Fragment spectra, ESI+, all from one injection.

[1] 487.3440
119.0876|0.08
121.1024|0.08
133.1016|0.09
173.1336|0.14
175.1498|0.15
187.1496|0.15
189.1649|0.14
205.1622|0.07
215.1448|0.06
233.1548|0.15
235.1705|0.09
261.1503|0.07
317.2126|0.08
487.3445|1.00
Best ion formula, uncertain: C30H47O5+. This scan alone may not settle the call. RT 384 s.

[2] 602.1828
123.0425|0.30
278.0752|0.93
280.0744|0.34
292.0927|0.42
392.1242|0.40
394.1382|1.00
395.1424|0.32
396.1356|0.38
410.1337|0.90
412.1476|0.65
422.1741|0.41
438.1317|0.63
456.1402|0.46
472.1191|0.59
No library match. Candidate ion formulas, none certain: C24H32N3O15+, score 0.12. RT 402 s.

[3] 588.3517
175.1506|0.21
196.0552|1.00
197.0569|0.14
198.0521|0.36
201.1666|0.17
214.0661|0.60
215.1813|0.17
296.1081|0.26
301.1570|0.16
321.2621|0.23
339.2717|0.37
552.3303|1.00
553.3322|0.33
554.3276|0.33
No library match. No confident formula. Mass differences fit 2 H2O to 552.3303. RT 405 s.

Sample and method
Sample origin: Homo sapiens
Acquired on: maXis
Preparation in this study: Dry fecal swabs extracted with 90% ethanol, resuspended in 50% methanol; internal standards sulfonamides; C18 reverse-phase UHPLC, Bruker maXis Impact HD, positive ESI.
Study design: Untargeted LC-MS/MS of human fecal swab extracts to test swab collection and wash extraction for a feeding study. Samples are fecal swabs, run with extraction blanks and standard mixes.
Method: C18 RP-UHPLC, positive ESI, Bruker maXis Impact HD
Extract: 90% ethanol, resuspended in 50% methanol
Material: feces (swab extract)
Data set: feeding study
